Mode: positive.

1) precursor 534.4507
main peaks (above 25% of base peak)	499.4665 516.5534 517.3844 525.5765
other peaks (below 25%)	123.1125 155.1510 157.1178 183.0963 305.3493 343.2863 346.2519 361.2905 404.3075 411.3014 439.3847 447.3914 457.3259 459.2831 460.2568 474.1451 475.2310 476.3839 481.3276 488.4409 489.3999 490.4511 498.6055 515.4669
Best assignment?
Best ion formula, uncertain: C33H60NO4+. Much of the strong signal is not assigned to this ion. Eluted at 956 s.

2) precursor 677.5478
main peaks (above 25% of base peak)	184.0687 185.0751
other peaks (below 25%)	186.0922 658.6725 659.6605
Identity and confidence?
Best ion formula, uncertain: C37H76N2O6P+. What was isolated is the M+2 isotope of that ion. Eluted at 959 s.

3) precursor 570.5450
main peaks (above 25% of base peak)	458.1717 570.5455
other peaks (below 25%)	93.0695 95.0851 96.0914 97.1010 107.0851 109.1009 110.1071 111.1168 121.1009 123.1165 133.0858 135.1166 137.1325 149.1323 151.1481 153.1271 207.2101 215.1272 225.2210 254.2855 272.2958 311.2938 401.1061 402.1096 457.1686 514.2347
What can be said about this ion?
By mass alone: 153.1271 C10H17O+, 151.1481 C11H19+, 149.1323 C11H17+, 137.1325 C10H17+, 135.1166 C10H15+, 133.0858 C6H13O3+, 123.1165 C9H15+, 121.1009 C9H13+, 111.1168 C8H15+, 109.1009 C8H13+, 107.0851 C8H11+, 97.1010 C7H13+, 95.0851 C7H11+, 93.0695 C7H9+. Formula: undetermined. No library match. Eluted at 950 s.

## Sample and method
Acquired on: LTQ Velos ETD
Sample: method: LC-MS/MS lipidomics positive mode; run type: pooled QC
Project: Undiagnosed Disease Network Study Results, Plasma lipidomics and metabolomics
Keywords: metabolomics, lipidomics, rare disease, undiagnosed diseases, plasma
